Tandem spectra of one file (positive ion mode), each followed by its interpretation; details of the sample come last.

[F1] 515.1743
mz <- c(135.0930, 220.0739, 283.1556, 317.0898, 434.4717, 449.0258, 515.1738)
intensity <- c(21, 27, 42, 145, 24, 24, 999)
Tentative composition C21H32NaO13+. A better scan would help confirm this. Elutes at 83 s.

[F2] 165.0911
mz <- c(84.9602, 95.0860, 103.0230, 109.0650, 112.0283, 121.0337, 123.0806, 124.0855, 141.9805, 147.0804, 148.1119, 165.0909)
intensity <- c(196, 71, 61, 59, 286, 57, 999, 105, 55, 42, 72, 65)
Ion C10H13O2+, likely [M+H]+ of C10H12O2; structure open. Elutes at 77 s.

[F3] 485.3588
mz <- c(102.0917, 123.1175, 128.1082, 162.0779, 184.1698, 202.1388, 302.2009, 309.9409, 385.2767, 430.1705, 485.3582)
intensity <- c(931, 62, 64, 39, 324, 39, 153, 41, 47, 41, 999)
Likely CC1(C)CC(OC(=O)CCC(=O)OC2CC(C)(C)N(CCO)C(C)(C)C2)CC(C)(C)N1CCO (C26H48N2O6, [M+H]+). Elutes at 72 s.
Structure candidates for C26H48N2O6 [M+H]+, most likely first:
CC1(C)CC(OC(=O)CCC(=O)OC2CC(C)(C)N(CCO)C(C)(C)C2)CC(C)(C)N1CCO 0.70
CCON1C(C)(C)CC(OC(=O)CCC(=O)OC2CC(C)(C)N(OCC)C(C)(C)C2)CC1(C)C 0.04
not listed 0.26

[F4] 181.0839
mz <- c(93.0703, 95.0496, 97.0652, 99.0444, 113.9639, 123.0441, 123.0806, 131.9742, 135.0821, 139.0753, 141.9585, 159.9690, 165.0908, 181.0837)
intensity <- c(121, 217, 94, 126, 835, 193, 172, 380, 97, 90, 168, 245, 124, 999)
Tentative composition C8H14NaO3+. The call may need more than this one scan. Elutes at 74 s.

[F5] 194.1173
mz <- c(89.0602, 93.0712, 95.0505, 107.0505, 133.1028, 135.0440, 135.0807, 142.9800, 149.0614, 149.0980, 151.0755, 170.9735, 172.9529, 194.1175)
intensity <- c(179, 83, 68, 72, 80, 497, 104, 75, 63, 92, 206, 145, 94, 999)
Losses from the precursor: C3H9N to 135.0440. The ion is C11H16NO2+. Elutes at 68 s.

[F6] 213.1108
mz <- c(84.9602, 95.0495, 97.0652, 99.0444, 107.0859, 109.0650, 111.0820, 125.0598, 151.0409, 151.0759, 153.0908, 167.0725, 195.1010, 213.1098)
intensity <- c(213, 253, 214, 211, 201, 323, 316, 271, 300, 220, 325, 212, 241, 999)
Losses from the precursor: H2O to 195.1010, C2H4O2 to 153.0908. By mass alone: 151.0759 C9H11O2+, 125.0598 C7H9O2+, 109.0650 C7H9O+, 97.0652 C6H9O+, 95.0495 C6H7O+. Elutes at 75 s.

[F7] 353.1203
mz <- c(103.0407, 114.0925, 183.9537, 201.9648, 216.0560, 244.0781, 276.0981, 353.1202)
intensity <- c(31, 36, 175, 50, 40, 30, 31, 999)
Tentative composition C15H22NaO8+. Another ion of the same compound would help confirm this. Elutes at 68 s.

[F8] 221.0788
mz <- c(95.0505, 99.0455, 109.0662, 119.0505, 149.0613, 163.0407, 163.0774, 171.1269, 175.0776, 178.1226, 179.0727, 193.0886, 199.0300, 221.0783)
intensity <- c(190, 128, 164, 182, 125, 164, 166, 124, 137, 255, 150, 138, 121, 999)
Tentative composition C10H14NaO4+. A better scan would help confirm this. Elutes at 81 s.

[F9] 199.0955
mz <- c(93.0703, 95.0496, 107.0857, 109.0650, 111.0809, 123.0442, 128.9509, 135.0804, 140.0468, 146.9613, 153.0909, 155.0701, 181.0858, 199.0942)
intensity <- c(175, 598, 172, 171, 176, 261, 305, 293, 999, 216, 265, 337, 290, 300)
Losses from the precursor: H2O to 181.0858, CH2O2 to 153.0909. Ion C10H15O4+, likely [M+H]+ of C10H14O4; structure open. A better scan would help confirm this. Elutes at 69 s.

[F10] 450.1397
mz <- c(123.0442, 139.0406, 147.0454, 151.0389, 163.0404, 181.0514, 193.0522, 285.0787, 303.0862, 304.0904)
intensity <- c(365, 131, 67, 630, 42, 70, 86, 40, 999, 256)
Tentative composition C21H24NO10+. Elutes at 91 s.

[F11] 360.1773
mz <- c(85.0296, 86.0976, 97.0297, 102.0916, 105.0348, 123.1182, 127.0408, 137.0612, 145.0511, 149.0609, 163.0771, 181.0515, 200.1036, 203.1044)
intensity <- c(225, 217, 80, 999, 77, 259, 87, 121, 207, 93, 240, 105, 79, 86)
By mass alone: 145.0511 C7H5N4+, 102.0916 C5H12NO+. Elutes at 75 s.

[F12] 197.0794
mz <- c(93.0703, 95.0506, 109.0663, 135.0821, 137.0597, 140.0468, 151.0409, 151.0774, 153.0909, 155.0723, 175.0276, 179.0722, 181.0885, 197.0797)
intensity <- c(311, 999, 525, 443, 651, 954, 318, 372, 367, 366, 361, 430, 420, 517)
Tentative composition C8H14NaO4+. The call may need more than this one scan. Elutes at 74 s.

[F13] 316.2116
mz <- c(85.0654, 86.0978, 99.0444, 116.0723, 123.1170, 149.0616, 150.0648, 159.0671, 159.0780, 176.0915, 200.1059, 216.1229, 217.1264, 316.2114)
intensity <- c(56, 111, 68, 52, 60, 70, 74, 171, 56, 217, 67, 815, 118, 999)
Ion C16H30NO5+, likely [M+H]+ of C16H29NO5; structure open. A better scan would help confirm this. Elutes at 84 s.
Structure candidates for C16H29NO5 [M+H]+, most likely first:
COC(=O)CCC(=O)OCCN1C(C)(C)CC(O)CC1(C)C 0.44
C=C(CC(=O)OC)OOCCN1C(C)(C)CC(O)CC1(C)C 0.05
COC(=O)CCC(=O)OCCN1C(C)(C)CCC(O)C1(C)C 0.03
not listed 0.48

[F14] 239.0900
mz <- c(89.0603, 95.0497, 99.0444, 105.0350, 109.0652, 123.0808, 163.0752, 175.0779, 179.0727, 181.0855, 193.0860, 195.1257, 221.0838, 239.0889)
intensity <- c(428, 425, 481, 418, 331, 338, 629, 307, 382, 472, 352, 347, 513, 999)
Tentative composition C10H16NaO5+. Another ion of the same compound would help confirm this. Elutes at 86 s.

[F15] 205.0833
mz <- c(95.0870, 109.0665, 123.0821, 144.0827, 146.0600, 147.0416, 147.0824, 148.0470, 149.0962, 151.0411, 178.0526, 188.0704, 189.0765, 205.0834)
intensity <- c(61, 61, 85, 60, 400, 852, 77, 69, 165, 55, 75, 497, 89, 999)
Tentative composition C10H14NaO3+. Elutes at 83 s.

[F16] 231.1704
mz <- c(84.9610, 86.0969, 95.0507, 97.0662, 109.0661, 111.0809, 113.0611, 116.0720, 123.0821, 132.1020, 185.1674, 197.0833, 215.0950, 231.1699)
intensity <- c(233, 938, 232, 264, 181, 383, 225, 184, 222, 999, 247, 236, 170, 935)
Ion C11H23N2O3+, likely [M+H]+ of C11H22N2O3; structure open. Elutes at 74 s.

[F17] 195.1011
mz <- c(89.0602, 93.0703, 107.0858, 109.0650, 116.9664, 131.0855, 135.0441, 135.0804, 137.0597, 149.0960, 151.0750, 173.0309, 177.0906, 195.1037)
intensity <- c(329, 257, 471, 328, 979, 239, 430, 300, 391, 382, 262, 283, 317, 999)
Losses from the precursor: H2O to 177.0906, CH2O2 to 149.0960, CH2O2 + H2O to 131.0855. By mass alone: 149.0960 C10H13O+, 109.0650 C7H9O+, 107.0858 C8H11+, 93.0703 C7H9+, 89.0602 C4H9O2+. Often a marker: 89.0602 (polyethylene glycol unit); isomers are possible. Elutes at 81 s.

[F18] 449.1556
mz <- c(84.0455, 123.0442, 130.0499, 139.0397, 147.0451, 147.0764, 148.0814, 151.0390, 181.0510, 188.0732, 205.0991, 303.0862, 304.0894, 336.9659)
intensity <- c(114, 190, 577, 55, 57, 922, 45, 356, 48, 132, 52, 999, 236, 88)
Ion C21H25N2O9+, likely [M+H]+ of C21H24N2O9; structure open. Elutes at 68 s.
Structure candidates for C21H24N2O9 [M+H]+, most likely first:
NC(=O)CCC(NCc1c(O)cc(O)c2c1OC(c1ccc(O)c(O)c1)C(O)C2)C(=O)O (in silico) 0.15
not listed 0.85

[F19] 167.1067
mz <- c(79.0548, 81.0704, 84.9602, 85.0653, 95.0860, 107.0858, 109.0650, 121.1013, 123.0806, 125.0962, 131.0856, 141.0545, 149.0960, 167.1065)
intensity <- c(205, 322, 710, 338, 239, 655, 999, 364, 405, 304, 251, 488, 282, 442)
Losses from the precursor: H2O to 149.0960, 2 H2O to 131.0856, C2H4O2 to 107.0858. Ion C10H15O2+, likely [M+H]+ of C10H14O2; structure open. Elutes at 89 s.

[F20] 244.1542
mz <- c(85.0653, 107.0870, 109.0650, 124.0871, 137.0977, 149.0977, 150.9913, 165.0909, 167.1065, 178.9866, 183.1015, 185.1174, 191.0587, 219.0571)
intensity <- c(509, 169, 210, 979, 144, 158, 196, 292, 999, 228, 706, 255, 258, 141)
Tentative composition C12H22NO4+. Elutes at 88 s.

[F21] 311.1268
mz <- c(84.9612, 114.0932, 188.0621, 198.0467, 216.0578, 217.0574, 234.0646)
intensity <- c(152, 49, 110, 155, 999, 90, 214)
Ranked ion formulas (unconfirmed): C19H19O4+, score 0.37. Elutes at 67 s.

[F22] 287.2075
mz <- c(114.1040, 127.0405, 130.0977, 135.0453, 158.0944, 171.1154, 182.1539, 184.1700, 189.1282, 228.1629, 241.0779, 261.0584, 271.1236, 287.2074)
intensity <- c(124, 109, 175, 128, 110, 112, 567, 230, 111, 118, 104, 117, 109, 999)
By mass alone: 130.0977 C5H12N3O+. Ranked ion formulas (unconfirmed): C13H27N4O3+, score 0.54. Top candidate: [M+H]+ of C13H26N4O3. Elutes at 70 s.

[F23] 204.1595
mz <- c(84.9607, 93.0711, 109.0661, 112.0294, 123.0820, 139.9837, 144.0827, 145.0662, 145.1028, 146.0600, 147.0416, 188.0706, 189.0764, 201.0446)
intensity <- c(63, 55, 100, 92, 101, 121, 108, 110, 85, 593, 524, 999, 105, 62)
Tentative composition C10H22NO3+. The call may need more than this one scan. Some main peaks are unassigned, so the spectrum may be mixed. Elutes at 87 s.

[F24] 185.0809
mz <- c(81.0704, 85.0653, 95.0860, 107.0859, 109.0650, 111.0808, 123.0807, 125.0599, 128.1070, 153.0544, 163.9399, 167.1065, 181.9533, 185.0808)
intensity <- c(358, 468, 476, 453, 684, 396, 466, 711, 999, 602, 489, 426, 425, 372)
Losses from the precursor: CH4O to 153.0544, C2H4O2 to 125.0599, C2H2O3 to 111.0808. Ion C9H13O4+, likely [M+H]+ of C9H12O4; structure open. Elutes at 72 s.

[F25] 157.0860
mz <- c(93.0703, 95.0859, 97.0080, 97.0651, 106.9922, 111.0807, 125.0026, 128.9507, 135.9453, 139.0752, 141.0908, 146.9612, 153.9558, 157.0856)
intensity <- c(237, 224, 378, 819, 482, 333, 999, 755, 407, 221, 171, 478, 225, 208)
Losses from the precursor: H2O to 139.0752, CH2O2 to 111.0807, C2H4O2 to 97.0651, CH2O2 + H2O to 93.0703. Ion C8H13O3+, likely [M+H]+ of C8H12O3; structure open. Some main peaks are unassigned, so the spectrum may be mixed. Elutes at 78 s.

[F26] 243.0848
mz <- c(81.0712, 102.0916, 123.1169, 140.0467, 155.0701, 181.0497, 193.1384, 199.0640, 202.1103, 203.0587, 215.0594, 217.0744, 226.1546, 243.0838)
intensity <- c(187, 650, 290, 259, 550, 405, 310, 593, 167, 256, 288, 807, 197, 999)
By mass alone: 155.0701 C8H11O3+. Elutes at 67 s.

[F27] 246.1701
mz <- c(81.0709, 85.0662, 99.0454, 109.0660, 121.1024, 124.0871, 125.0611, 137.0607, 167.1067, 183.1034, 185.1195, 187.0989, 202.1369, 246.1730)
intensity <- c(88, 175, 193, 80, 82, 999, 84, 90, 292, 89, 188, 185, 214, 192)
Tentative composition C12H24NO4+. Elutes at 73 s.

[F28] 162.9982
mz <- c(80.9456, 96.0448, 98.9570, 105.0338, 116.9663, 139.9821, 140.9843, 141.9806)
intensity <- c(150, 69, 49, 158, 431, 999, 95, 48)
Reads as inorganic or metal-containing ion. Elutes at 69 s.

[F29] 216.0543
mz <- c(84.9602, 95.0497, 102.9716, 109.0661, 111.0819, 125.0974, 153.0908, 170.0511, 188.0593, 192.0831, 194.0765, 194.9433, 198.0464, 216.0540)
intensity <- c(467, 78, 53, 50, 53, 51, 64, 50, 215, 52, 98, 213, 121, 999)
Losses from the precursor: CO to 188.0593. By mass alone: 95.0497 C6H7O+. Elutes at 66 s.

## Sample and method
Source: Homo sapiens
Acquired on: Q Exactive
Preparation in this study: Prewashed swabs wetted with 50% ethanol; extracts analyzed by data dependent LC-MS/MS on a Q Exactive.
Extract: 50% ethanol swab
Material: skin and surface swab
Dataset: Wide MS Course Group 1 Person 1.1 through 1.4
